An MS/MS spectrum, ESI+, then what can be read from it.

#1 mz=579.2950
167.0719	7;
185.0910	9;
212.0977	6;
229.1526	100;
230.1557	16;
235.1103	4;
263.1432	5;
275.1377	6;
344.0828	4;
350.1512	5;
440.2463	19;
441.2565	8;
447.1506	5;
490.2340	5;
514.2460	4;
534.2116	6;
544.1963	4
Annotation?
No confident match or formula. Retention 3.3 min.

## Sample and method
Organism: Staphylococcus aureus
Mass spectrometer: maXis
Preparation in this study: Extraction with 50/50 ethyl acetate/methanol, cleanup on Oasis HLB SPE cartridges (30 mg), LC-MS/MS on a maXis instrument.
Clinical group: atopic dermatitis
Material: bacterial isolate extract
Extract: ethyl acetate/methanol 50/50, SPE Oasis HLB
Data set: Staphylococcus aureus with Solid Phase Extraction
